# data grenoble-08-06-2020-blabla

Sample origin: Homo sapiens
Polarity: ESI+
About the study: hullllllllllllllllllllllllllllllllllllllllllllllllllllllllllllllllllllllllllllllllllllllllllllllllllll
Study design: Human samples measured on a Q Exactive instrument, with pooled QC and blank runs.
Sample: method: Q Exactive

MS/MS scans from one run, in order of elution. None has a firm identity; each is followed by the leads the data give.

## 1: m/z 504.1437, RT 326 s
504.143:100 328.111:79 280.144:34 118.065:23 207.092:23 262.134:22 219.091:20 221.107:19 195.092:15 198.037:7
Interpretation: Small ions: 118.065 C8H8N+.

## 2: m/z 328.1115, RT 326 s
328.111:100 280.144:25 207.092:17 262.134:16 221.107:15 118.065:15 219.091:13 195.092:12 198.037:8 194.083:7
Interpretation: C17H18N3O2S+; most likely C17H17N3O2S as [M+H]+. No structure assigned.

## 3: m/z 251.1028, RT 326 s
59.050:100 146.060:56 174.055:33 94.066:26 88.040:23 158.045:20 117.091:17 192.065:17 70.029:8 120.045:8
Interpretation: Likely 2-acetamido-4-(2-aminophenyl)-4-oxobutanoic acid, CC(=O)NC(CC(=O)c1ccccc1N)C(=O)O (C12H14N2O4, [M+H]+).
Chance of each structure for C12H14N2O4 [M+H]+: 2-acetamido-4-(2-aminophenyl)-4-oxobutanoic acid, CC(=O)NC(CC(=O)c1ccccc1N)C(=O)O (0.71); something else (0.29)
Peak formulas, by exact mass: 59.050 C3H7O+; 70.029 C3H4NO+; 88.040 C3H6NO2+; 94.066 C6H8N+ (*c1ccccc1N); 120.045 C7H6NO+ (*C(=O)c1ccccc1N); 146.060 C9H8NO+; 158.045 C6H8NO4+ (*C(=O)CC(NC(C)=O)C(=O)O); 174.055 C10H8NO2+; 192.065 C10H10NO3+ (*C(CC(=O)c1ccccc1N)C(=O)O)

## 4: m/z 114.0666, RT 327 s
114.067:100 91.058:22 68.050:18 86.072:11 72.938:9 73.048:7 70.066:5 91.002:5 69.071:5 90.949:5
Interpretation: The ion is C4H8N3O+. May be an in-source fragment.

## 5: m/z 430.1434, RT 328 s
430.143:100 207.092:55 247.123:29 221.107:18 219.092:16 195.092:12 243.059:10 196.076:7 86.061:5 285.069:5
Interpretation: C21H24N3O5S+; most likely C21H23N3O5S as [M+H]+. No structure assigned.
Chance of each structure for C21H23N3O5S [M+H]+: O=C(O)COCC[N+]1([O-])CCN(C2=Nc3ccccc3S(=O)c3ccccc32)CC1 (in silico) (0.07); O=C(O)COCCN1CCN(C2=Nc3ccccc3S(=O)(=O)c3ccccc32)CC1 (in silico) (0.04); something else (0.89)
Peak formulas, by exact mass: 86.061 C4H8NO+; 195.092 C13H11N2+; 207.092 C14H11N2+; 219.092 C15H11N2+; 221.107 C15H13N2+; 243.059 C13H11N2OS+; 430.143 precursor

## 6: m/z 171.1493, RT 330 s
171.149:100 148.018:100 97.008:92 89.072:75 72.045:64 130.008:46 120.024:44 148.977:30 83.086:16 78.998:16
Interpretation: C9H19N2O+; most likely C9H18N2O as [M+H]+. No structure assigned. Much of the strong signal is not assigned to this ion.

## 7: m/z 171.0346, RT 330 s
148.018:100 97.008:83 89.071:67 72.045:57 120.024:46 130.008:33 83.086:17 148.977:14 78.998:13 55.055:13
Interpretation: Not annotated.

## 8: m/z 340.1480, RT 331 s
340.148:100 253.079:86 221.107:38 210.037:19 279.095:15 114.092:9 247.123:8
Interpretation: The ion is C19H22N3OS+.

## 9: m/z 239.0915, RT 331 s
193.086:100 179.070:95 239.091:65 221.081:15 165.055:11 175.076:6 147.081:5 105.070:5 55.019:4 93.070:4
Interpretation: C12H15O5+; most likely C12H14O5 as [M+H]+. No structure assigned.
Chance of each structure for C12H14O5 [M+H]+: 3-carboxy-4-methyl-5-propylene-2-furanpropanoic acid, CC=Cc1oc(CCC(=O)O)c(C(=O)O)c1C (0.40); 3,4-dimethyl-5-carboxyethyl-2-furanacrylic acid, Cc1c(C=CC(=O)O)oc(CCC(=O)O)c1C (0.05); something else (0.55)
Peak formulas, by exact mass: 55.019 C3H3O+; 93.070 C7H9+; 105.070 C8H9+; 147.081 C10H11O+; 165.055 C9H9O3+; 175.076 C11H11O2+; 179.070 C10H11O3+; 193.086 C11H13O3+; 221.081 C12H13O4+; 239.091 precursor

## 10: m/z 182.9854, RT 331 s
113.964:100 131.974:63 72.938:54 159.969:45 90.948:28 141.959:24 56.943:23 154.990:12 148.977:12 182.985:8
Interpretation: Likely inorganic or metal-containing ion. A better scan would help confirm this.

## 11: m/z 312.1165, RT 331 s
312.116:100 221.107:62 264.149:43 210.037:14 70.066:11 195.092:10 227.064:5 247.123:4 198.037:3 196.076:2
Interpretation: Likely 6-piperazin-1-ylbenzo[b][1,4]benzothiazepine 11-oxide, O=S1c2ccccc2N=C(N2CCNCC2)c2ccccc21 (C17H17N3OS, [M+H]+). Likely class: Benzothiazepines.
Chance of each structure for C17H17N3OS [M+H]+: 6-piperazin-1-ylbenzo[b][1,4]benzothiazepine 11-oxide, O=S1c2ccccc2N=C(N2CCNCC2)c2ccccc21 (0.76); something else (0.24)
Peak formulas, by exact mass: 70.066 C4H8N+; 195.092 C13H11N2+; 198.037 C12H8NS+; 210.037 C13H8NS+; 221.107 C15H13N2+; 227.064 C13H11N2S+; 247.123 C17H15N2+; 312.116 precursor

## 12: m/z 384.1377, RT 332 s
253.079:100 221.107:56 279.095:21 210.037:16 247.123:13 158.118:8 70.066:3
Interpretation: The ion is C20H22N3O3S+. A better scan would help confirm this.

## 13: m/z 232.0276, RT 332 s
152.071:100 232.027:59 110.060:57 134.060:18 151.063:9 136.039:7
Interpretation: [M+H]+ of C8H9NO5S; best candidate, uncertain: Paracetamol sulfate, CC(=O)Nc1ccc(OS(=O)(=O)O)cc1.
Chance of each structure for C8H9NO5S [M+H]+: Paracetamol sulfate, CC(=O)Nc1ccc(OS(=O)(=O)O)cc1 (0.56); something else (0.44)
Peak formulas, by exact mass: 110.060 C6H8NO+; 134.060 C8H8NO+; 136.039 C7H6NO2+; 152.071 C8H10NO2+; 232.027 precursor

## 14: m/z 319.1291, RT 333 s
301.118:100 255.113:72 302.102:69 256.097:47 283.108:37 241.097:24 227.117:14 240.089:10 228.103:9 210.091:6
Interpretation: C16H19N2O5+; most likely C16H18N2O5 as [M+H]+. No structure assigned.

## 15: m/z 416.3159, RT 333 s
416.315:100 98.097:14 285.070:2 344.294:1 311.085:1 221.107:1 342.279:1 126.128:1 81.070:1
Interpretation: Ion formula probably C26H42NO3+.
Chance of each structure for C26H41NO3 [M+H]+: CC(=O)OC1CCC2(C)C(CCC3C4CC(N5CCCCC5)C(=O)C4(C)CCC32)C1 (0.07); CC1CCC2C(C)C3CCC4C5CC(=O)C6CC(O)CCC6(C)C5CC4(O)C3N2C1 (0.06); CC1CCC2C(=O)C3CCC4C(CC5C4CC(O)C4CC(O)CCC45C)C3CN2C1 (in silico) (0.03); something else (0.84)
Peak formulas, by exact mass: 81.070 C6H9+; 98.097 C6H12N+; 126.128 C8H16N+; 416.315 precursor
